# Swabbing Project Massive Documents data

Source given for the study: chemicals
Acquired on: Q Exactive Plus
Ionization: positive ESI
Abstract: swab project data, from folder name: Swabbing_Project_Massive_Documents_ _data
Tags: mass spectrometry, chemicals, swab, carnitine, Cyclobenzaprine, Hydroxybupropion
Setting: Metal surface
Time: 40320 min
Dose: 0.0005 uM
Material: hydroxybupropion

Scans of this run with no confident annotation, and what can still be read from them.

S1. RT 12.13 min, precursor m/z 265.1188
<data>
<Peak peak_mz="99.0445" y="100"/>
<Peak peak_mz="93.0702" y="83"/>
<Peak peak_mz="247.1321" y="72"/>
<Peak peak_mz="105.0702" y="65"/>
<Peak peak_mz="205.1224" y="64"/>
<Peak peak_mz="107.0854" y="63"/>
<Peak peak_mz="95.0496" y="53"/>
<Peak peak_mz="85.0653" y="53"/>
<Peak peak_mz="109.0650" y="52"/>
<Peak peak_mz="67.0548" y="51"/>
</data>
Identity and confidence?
Ion formula probably C13H17N2O4+. A better scan would help confirm this.
Annotated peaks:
  109.0650 = C7H9O+
  107.0854 = C8H11+
  105.0702 = C8H9+
  99.0445 = C5H7O2+
  95.0496 = C6H7O+
  93.0702 = C7H9+
  85.0653 = C5H9O+
  67.0548 = C5H7+
Possible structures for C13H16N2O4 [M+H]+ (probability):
  Phenylacetylglutamine, NC(=O)CCC(NC(=O)Cc1ccccc1)C(=O)O 0.17
  none of these 0.83

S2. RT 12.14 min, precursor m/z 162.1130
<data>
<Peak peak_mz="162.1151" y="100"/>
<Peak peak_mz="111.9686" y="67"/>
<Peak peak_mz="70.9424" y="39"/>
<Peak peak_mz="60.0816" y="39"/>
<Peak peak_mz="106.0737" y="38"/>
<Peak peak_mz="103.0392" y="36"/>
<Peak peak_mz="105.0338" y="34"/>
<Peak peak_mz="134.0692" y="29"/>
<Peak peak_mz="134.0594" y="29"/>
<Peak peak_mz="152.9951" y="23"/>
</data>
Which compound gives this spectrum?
Composition C7H16NO3+; not identified further.

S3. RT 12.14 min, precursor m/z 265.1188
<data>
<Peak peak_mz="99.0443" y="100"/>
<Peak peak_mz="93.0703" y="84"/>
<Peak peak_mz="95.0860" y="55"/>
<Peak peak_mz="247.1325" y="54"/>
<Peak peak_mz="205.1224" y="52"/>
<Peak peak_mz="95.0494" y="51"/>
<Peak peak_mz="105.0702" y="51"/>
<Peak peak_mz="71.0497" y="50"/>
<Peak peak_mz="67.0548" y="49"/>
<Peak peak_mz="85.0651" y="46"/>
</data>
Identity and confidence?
Ion formula probably C13H17N2O4+. A better scan would help confirm this.
Annotated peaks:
  105.0702 = C8H9+
  99.0443 = C5H7O2+
  95.0860 = C7H11+
  95.0494 = C6H7O+
  93.0703 = C7H9+
  85.0651 = C5H9O+
  71.0497 = C4H7O+
  67.0548 = C5H7+
Possible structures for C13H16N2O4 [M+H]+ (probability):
  Phenylacetylglutamine, NC(=O)CCC(NC(=O)Cc1ccccc1)C(=O)O 0.17
  none of these 0.83
